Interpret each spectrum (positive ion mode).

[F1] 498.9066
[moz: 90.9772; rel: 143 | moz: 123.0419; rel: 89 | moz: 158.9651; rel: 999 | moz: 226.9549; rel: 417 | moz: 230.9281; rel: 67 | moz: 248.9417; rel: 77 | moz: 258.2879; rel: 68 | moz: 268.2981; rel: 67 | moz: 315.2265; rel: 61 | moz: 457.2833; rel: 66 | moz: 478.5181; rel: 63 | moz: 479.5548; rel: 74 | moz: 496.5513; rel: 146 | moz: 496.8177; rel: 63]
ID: Reads as inorganic or metal-containing ion. A better scan would help confirm this. Estimated probability 0.78. It comes off at 10.3 min.

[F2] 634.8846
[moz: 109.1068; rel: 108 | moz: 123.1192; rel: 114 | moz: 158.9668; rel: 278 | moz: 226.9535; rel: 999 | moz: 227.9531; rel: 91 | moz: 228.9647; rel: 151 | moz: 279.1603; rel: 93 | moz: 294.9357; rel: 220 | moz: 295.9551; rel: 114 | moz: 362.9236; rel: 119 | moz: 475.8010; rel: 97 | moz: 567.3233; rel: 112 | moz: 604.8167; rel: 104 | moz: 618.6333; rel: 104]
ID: Reads as inorganic or metal-containing ion. Estimated probability 0.65. It comes off at 9.5 min.

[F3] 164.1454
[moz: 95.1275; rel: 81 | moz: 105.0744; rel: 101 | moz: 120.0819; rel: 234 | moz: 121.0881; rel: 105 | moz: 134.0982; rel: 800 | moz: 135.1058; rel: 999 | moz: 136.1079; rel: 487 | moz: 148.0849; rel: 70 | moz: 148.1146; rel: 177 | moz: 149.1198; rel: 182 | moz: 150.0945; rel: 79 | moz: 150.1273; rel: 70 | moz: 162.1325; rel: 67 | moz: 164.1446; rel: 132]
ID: The ion is C11H18N+. A better scan would help confirm this. It comes off at 10.5 min.

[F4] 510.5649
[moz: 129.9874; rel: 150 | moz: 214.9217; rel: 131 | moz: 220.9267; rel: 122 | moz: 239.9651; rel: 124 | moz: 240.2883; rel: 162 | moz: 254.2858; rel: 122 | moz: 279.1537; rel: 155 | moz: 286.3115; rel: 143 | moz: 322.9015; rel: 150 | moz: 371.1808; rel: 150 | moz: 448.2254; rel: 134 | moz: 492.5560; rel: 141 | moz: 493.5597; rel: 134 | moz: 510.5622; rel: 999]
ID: Ion formula probably C34H72NO+. A better scan would help confirm this. Much of the strong signal is not assigned to this ion. It comes off at 9.2 min.

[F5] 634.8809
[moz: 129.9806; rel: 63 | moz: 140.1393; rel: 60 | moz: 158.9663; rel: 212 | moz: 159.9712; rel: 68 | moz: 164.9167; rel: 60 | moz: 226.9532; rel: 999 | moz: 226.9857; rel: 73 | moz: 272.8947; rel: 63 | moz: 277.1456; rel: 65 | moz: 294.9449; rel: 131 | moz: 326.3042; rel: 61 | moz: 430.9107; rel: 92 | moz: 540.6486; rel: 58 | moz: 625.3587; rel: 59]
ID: Reads as inorganic or metal-containing ion. Estimated probability 0.65. It comes off at 10.4 min.

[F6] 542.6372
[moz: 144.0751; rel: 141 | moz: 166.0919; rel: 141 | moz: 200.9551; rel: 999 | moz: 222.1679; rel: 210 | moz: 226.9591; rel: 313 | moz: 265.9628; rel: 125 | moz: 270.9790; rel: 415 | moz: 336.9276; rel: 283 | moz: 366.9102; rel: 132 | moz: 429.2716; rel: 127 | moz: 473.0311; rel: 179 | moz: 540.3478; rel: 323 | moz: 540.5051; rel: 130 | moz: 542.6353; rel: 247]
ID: Reads as inorganic or metal-containing ion. Estimated probability 0.65. It comes off at 10.2 min.

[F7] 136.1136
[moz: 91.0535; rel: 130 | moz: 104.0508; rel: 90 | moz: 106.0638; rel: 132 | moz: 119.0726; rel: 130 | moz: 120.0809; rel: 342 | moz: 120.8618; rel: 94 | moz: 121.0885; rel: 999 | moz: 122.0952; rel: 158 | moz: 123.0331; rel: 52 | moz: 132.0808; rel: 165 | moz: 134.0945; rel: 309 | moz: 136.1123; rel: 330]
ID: The ion is C9H14N+. A better scan would help confirm this. Estimated probability 0.97. It comes off at 9.1 min.
Peak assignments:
- 120.0809 C8H10N+ (loss of CH4)
- 121.0885 C8H11N+•
- 136.1123 C9H14N+ precursor

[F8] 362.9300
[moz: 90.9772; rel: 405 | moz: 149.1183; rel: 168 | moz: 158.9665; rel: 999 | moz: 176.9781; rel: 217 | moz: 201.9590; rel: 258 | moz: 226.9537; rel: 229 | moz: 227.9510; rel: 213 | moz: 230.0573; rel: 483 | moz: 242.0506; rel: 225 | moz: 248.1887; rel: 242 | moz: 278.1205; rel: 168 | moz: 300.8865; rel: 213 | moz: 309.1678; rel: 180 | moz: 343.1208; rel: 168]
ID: Probably not a sample metabolite as such: salt cluster ion, C5H5O10Na6+. A better scan would help confirm this. Estimated probability 0.92. It comes off at 10.0 min.

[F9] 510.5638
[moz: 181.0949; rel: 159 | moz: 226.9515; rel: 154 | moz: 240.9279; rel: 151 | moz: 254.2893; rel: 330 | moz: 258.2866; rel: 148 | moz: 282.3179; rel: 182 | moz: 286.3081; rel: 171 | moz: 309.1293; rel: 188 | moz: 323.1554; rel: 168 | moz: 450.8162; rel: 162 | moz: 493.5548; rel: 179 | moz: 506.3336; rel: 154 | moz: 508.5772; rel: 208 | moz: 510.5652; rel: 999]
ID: Ion formula probably C34H72NO+. A better scan would help confirm this. Much of the strong signal is not assigned to this ion. It comes off at 9.0 min.

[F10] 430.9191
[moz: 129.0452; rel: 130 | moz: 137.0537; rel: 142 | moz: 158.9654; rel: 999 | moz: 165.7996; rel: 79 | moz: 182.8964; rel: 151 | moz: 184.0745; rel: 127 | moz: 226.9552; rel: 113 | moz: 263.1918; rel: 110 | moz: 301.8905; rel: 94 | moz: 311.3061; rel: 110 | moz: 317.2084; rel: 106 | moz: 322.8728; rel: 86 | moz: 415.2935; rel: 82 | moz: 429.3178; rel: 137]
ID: Reads as inorganic or metal-containing ion. A better scan would help confirm this. Estimated probability 0.74. It comes off at 9.6 min.

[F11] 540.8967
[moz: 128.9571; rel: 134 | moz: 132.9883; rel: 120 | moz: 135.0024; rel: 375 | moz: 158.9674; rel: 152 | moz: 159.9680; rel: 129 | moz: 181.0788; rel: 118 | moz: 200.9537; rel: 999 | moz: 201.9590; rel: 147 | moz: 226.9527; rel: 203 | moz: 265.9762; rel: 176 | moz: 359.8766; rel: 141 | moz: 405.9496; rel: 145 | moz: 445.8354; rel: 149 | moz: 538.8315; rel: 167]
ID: Reads as inorganic or metal-containing ion. Estimated probability 0.65. It comes off at 10.5 min.

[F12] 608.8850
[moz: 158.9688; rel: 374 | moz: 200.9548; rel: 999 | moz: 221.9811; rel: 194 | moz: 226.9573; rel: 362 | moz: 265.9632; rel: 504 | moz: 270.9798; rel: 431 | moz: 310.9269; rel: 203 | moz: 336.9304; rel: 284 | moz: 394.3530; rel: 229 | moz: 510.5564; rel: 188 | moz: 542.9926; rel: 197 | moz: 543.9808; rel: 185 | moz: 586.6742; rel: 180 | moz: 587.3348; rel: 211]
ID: Reads as inorganic or metal-containing ion. Estimated probability 0.65. It comes off at 10.2 min.

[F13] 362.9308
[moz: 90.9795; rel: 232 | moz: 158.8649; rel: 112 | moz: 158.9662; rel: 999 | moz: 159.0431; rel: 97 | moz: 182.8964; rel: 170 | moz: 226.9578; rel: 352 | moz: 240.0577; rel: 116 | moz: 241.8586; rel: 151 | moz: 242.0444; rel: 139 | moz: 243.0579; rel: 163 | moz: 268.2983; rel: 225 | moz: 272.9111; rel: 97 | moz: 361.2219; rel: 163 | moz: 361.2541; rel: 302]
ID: Probably not a sample metabolite as such: salt cluster ion, C5H5O10Na6+. A better scan would help confirm this. Estimated probability 0.88. It comes off at 10.0 min.

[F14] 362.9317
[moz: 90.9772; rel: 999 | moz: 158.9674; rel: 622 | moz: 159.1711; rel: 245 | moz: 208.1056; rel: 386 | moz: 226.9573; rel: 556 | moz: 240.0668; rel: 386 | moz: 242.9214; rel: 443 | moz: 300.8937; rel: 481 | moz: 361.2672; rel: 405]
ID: Reads as inorganic or metal-containing ion. Estimated probability 0.65. It comes off at 9.5 min.

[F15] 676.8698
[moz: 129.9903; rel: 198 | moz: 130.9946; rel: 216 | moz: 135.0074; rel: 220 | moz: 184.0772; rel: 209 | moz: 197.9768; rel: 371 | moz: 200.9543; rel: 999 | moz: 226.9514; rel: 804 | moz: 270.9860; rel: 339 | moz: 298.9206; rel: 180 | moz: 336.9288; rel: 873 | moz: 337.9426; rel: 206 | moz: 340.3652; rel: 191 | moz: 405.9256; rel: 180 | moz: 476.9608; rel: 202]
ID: Reads as inorganic or metal-containing ion. Estimated probability 0.65. It comes off at 10.5 min.

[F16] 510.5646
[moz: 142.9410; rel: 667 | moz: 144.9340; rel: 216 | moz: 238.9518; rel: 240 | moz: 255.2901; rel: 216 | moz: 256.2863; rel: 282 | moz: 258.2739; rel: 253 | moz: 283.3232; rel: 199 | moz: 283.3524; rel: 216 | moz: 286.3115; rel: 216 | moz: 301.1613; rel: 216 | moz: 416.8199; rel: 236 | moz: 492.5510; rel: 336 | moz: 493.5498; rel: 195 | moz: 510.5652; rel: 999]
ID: Ion formula probably C34H72NO+. Much of the strong signal is not assigned to this ion. It comes off at 9.3 min.

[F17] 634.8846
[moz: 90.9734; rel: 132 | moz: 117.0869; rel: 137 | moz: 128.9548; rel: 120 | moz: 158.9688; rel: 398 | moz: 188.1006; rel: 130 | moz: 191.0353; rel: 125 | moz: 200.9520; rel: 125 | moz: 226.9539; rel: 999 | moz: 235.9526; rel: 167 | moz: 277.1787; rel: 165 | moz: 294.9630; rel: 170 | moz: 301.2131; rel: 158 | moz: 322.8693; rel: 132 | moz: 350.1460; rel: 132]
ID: Reads as inorganic or metal-containing ion. Estimated probability 0.65. It comes off at 9.3 min.

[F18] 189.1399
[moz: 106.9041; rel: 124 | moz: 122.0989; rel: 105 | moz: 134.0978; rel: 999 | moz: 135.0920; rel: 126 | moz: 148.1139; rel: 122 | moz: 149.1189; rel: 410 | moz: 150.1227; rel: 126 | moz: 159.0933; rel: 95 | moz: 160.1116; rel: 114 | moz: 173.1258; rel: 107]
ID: The ion is C12H17N2+. A better scan would help confirm this. Estimated probability 0.97. It comes off at 10.2 min.
Peak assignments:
- 134.0978 C9H12N+ (loss of C3H5N)
- 135.0920 C8H11N2+ (loss of C4H6)
- 159.0933 C10H11N2+ (loss of C2H6)

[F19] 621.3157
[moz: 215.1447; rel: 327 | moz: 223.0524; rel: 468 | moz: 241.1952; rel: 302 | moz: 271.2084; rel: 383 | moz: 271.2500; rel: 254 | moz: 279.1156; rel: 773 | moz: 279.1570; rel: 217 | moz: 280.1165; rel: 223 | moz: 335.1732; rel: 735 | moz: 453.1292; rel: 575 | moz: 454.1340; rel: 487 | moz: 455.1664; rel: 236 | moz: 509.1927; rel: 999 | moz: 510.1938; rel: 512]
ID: The ion is C33H51O7P2+. A better scan would help confirm this. It comes off at 9.1 min.

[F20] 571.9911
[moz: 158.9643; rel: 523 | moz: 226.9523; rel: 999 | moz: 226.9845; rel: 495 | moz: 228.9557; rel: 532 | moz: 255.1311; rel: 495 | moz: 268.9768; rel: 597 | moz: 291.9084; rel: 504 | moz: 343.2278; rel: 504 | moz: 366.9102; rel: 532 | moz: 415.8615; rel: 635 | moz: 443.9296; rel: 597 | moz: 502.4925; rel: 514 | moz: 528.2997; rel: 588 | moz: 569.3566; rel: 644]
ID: Reads as inorganic or metal-containing ion. Estimated probability 0.65. It comes off at 9.8 min.

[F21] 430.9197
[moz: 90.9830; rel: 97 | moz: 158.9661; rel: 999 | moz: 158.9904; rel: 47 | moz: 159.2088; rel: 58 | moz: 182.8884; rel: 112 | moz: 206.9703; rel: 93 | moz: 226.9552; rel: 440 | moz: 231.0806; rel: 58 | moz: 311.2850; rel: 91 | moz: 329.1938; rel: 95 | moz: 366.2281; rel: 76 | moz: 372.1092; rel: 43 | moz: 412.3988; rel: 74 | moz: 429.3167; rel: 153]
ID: Reads as inorganic or metal-containing ion. Estimated probability 0.80. It comes off at 10.2 min.

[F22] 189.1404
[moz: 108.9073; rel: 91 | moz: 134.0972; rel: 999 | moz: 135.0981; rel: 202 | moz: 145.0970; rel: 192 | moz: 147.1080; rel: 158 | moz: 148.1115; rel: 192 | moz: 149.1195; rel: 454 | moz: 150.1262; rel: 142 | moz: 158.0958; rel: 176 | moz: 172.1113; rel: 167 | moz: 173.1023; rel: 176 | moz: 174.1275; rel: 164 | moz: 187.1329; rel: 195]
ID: The ion is C12H17N2+. A better scan would help confirm this. It comes off at 10.5 min.

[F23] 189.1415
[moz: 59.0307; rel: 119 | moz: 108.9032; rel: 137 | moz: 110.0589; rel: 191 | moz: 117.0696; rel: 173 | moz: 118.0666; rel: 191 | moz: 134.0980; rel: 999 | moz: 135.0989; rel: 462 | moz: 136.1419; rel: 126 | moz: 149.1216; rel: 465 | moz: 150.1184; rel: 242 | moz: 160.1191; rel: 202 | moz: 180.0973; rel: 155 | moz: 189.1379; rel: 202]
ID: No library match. No formula scored well. It comes off at 9.7 min.

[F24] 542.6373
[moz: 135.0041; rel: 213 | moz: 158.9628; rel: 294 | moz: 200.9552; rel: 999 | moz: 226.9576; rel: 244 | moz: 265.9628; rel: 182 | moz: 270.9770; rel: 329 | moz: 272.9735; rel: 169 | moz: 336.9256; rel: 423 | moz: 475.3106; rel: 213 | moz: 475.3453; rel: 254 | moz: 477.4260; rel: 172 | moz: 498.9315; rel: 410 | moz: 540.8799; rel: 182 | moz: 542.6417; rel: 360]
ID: Reads as inorganic or metal-containing ion. Estimated probability 0.65. It comes off at 10.1 min.

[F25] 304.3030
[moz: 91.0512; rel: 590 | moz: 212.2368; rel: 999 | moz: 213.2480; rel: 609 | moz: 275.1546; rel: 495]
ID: Ion formula probably C21H38N+. Much of the strong signal is not assigned to this ion. It comes off at 10.5 min.

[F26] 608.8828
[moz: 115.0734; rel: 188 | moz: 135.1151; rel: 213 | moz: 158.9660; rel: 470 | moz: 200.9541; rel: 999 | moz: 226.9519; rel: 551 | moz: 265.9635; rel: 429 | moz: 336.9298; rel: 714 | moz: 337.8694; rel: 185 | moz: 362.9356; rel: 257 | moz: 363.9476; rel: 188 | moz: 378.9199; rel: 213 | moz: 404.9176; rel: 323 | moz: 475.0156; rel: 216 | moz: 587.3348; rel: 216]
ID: Reads as inorganic or metal-containing ion. Estimated probability 0.65. It comes off at 10.4 min.

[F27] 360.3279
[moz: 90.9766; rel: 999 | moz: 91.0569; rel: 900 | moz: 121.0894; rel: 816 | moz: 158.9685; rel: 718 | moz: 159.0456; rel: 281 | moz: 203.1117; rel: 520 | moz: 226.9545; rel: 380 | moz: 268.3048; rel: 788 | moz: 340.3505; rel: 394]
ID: Ion formula probably C22H43NNaO+. Another ion of the same compound would help confirm this. Much of the strong signal is not assigned to this ion. It comes off at 9.2 min.

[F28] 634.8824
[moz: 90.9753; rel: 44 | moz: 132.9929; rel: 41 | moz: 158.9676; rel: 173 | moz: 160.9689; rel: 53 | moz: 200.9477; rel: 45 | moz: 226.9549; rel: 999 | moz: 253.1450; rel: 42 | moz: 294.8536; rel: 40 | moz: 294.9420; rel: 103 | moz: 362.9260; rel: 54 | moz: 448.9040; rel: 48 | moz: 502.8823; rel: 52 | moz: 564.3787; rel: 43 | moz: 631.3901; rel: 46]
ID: Reads as inorganic or metal-containing ion. Estimated probability 0.65. It comes off at 10.4 min.

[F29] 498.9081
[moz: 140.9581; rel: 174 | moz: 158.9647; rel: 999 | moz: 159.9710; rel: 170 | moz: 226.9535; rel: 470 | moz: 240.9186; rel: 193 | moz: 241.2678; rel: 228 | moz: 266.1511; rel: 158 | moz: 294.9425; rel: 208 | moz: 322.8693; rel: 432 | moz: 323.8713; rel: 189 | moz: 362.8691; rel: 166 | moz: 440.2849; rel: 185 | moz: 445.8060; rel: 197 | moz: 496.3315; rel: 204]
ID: Reads as inorganic or metal-containing ion. Estimated probability 0.65. It comes off at 9.1 min.

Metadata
Species: Homo sapiens
Instrument: maXis
Preparation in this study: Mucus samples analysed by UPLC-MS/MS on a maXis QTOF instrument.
This injection: material: sinus mucus
Dataset: CF sinusitis samples
Repository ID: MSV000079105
